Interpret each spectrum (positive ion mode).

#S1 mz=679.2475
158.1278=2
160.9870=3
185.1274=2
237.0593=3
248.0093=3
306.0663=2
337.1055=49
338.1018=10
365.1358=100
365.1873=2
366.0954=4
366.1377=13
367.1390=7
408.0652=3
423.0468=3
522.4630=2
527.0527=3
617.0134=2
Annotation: Best ion formula, uncertain: C35H35N8O5S+. A better scan would help confirm this. Estimated probability 0.62. Retention 2.7 min.
Chance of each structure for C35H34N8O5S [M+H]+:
  [C-]#[N+]C(=Cc1cc2c(s1)-c1ccc(N(C)CCOC(=O)NCc3ccc(COc4nc(N)nc5nc[nH]c45)cc3)cc1C2(C)C)C(=O)OC 0.19
  COC(=O)C(C#N)=Cc1cc2c(s1)-c1ccc(N(C)CCOC(=O)NCc3ccc(COc4nc(N)nc5nc[nH]c45)cc3)cc1C2(C)C 0.08
  something else 0.73

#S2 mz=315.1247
105.0339=12 (C7H5O+ benzoyl)
149.0591=100 (C9H9O2+ (piece *CCOC(=O)c1ccccc1))
150.0624=14
Annotation: Likely Diethylene glycol dibenzoate, O=C(OCCOCCOC(=O)c1ccccc1)c1ccccc1 (C18H18O5, [M+H]+). Estimated probability 0.84. Retention 2.8 min.
Chance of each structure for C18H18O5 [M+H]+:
  Diethylene glycol dibenzoate, O=C(OCCOCCOC(=O)c1ccccc1)c1ccccc1 0.84
  something else 0.16

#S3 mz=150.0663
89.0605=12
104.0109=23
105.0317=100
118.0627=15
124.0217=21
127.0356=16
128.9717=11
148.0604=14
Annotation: Best ion formula, uncertain: C7H8N3O+. Retention 3.2 min.

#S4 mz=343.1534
83.0860=12 (C6H11+)
105.0335=32 (C7H5O+)
116.0039=5
126.1406=6
163.0749=100 (C10H11O2+)
164.0755=11
165.0820=5
190.0365=7
218.9691=5
227.0561=5
229.1237=8 (C15H17O2+)
231.0958=4
259.2079=5
271.1505=5
273.1648=7
296.9114=5
307.0366=5
307.1442=5
Annotation: [M+H]+ of C20H22O5; a weak lead is Di(propylene glycol) dibenzoate, CC(COCC(C)OC(=O)c1ccccc1)OC(=O)c1ccccc1 or something close to it. A better scan would help confirm this. Estimated probability 0.64. Retention 3.2 min.
Chance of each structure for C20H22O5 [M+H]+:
  Di(propylene glycol) dibenzoate, CC(COCC(C)OC(=O)c1ccccc1)OC(=O)c1ccccc1 0.28
  something else 0.72

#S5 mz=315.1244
105.0342=13 (C7H5O+ benzoyl)
149.0592=100 (C9H9O2+ (piece *CCOC(=O)c1ccccc1))
150.0630=12
Annotation: Likely Diethylene glycol dibenzoate, O=C(OCCOCCOC(=O)c1ccccc1)c1ccccc1 (C18H18O5, [M+H]+). Estimated probability 0.84. Retention 3.4 min.
Chance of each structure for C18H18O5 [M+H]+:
  Diethylene glycol dibenzoate, O=C(OCCOCCOC(=O)c1ccccc1)c1ccccc1 0.84
  something else 0.16

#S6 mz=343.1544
105.0205=7
105.0331=12 (C7H5O+ benzoyl)
135.0435=6 (C8H7O2+)
136.0847=8
139.0955=4
149.0603=5 (C9H9O2+ (piece *C(C)OC(=O)c1ccccc1))
161.0175=5
163.0744=100 (C10H11O2+ (piece *CC(C)OC(=O)c1ccccc1))
164.0758=11
223.0084=7
231.0909=4
252.9613=5
264.1152=5
273.0629=7
274.9188=5
313.0515=5
314.9302=5
326.1997=7
Annotation: Likely Di(propylene glycol) dibenzoate, CC(COCC(C)OC(=O)c1ccccc1)OC(=O)c1ccccc1 (C20H22O5, [M+H]+). Estimated probability 0.83. Retention 3.7 min.
Chance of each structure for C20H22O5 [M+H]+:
  Di(propylene glycol) dibenzoate, CC(COCC(C)OC(=O)c1ccccc1)OC(=O)c1ccccc1 0.83
  2-(2-benzoyloxypropoxy)propyl benzoate, CC(COC(=O)c1ccccc1)OCC(C)OC(=O)c1ccccc1 0.06
  something else 0.11

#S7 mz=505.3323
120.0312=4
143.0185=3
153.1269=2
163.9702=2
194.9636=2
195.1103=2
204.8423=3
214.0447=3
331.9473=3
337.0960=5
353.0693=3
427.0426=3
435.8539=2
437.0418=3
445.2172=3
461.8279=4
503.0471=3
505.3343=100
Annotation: Best ion formula, uncertain: C24H50NaO9+. This ion alone may not settle the call. Retention 4.2 min.

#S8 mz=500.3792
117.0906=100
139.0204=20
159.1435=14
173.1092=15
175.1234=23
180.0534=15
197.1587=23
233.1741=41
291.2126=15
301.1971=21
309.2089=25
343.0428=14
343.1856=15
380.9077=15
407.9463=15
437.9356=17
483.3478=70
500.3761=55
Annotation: Ion formula C24H54NO9+; adduct and structure open. A better scan would help confirm this. Much of the strong signal is not assigned to this ion. Retention 4.2 min.

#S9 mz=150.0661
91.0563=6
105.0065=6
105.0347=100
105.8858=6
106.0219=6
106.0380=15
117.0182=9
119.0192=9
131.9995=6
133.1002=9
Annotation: Best ion formula, uncertain: C7H8N3O+. Retention 4.4 min.

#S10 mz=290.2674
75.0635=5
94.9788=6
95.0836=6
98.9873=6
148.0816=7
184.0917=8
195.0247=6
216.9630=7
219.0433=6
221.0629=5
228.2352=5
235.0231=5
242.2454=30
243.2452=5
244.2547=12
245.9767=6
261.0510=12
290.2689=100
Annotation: Best ion formula, uncertain: C16H36NO3+. A better scan would help confirm this. Retention 4.7 min.

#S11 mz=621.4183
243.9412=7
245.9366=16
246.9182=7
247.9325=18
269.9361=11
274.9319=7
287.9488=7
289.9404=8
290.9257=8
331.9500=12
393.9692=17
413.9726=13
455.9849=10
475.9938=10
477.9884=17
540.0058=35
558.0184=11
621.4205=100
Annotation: Ion formula C30H62NaO11+; adduct and structure open. This ion alone may not settle the call. Much of the strong signal is not assigned to this ion. Retention 4.9 min.

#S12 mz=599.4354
117.0912=100 (C6H13O2+)
118.0929=14
170.9834=11
175.1322=53 (C9H19O3+)
201.0027=9
233.1687=16
234.1842=10
251.1809=12 (C19H23+)
257.1600=10
285.0703=9
291.2134=13
298.9277=11
314.1481=8
337.0959=10
339.0465=9
341.3054=13
365.1353=12
599.4387=23 (precursor)
Annotation: [M+H]+ of C30H62O11; best candidate, uncertain: PPG (10), CC(O)COC(C)COC(C)COC(C)COC(C)COC(C)COC(C)COC(C)COC(C)COC(C)CO. Class: Organooxygen compounds. Estimated probability 0.54. Retention 4.9 min.
Chance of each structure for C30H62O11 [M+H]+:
  PPG (10), CC(O)COC(C)COC(C)COC(C)COC(C)COC(C)COC(C)COC(C)COC(C)COC(C)CO 0.54
  CC(O)COC(C)COC(C)COC(C)COC(C)COCC(C)OCC(C)OCC(C)OCC(C)OCC(C)O 0.19
  something else 0.27

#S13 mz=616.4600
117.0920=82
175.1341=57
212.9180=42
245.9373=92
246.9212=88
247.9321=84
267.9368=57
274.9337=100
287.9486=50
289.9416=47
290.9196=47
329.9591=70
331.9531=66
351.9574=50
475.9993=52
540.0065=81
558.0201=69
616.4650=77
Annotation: Best ion formula, uncertain: C30H66NO11+. A better scan would help confirm this. Much of the strong signal is not assigned to this ion. Retention 4.9 min.

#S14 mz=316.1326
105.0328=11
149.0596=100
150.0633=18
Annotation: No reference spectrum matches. Candidate ion formulas, none certain: C13H22N3O4S+ (95% of fragment height). Retention 4.9 min.

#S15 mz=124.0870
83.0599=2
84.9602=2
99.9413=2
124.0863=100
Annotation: Best ion formula, uncertain: C6H10N3+. Retention 5.0 min.

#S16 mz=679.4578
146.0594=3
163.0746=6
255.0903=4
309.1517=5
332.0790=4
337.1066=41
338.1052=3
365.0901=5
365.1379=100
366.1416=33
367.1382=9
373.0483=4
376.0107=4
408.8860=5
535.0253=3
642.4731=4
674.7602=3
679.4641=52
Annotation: Best ion formula, uncertain: C33H68NaO12+. This ion alone may not settle the call. Retention 5.1 min.

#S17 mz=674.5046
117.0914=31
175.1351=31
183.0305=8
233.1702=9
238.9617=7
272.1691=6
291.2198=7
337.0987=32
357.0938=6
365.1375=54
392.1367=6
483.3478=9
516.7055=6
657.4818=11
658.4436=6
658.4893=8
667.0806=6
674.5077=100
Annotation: Best ion formula, uncertain: C33H72NO12+. A better scan would help confirm this. Retention 5.2 min.

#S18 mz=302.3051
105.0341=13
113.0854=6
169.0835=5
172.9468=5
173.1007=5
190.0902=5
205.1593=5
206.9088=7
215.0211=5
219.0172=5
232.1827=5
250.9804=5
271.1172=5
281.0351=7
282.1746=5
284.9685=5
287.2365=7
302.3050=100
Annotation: Best ion formula, uncertain: C18H40NO2+. Retention 5.2 min.

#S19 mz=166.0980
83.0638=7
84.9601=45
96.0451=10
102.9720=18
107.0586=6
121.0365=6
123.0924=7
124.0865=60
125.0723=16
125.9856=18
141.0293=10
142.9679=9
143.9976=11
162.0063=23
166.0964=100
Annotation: Best ion formula, uncertain: C8H12N3O+. A better scan would help confirm this. Retention 5.3 min.

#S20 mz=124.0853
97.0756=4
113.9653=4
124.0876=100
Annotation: Ion C6H10N3+, likely [M+H]+ of C6H9N3; structure open. Retention 5.4 min.

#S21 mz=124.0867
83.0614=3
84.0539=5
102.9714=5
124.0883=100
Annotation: Best ion formula, uncertain: C6H10N3+. Retention 5.4 min.

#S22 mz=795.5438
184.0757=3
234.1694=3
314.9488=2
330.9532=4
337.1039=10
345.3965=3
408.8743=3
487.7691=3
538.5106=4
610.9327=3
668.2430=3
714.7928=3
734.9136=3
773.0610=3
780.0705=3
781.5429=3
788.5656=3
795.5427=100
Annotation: Best ion formula, uncertain: C39H80NaO14+. This ion alone may not settle the call. Retention 5.7 min.

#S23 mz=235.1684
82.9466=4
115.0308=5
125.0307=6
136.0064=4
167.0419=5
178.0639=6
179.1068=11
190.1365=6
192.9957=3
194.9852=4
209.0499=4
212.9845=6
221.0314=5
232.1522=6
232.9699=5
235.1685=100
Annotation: Best ion formula, uncertain: C15H23O2+. A better scan would help confirm this. Retention 5.7 min.

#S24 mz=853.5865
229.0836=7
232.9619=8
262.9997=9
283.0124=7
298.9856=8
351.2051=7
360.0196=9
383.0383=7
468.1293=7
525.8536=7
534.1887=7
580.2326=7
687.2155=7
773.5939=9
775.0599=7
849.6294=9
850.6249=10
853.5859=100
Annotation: Ion formula C42H86NaO15+; adduct and structure open. This ion alone may not settle the call. Retention 5.9 min.

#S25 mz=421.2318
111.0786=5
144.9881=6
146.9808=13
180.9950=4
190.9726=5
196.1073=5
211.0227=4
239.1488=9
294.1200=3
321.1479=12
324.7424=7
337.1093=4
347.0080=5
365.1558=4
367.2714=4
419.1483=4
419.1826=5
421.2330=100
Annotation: [M+Na]+ of C18H39O7P; best candidate, uncertain: Tri(butoxyethyl)phosphate, CCCCOCCOP(=O)(OCCOCCCC)OCCOCCCC. Retention 6.0 min.

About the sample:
Acquired on: impact
Run type: blank
Method: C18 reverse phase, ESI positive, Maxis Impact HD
Title: Malawi Legume Study
Tags: Stool, metabolomics
MassIVE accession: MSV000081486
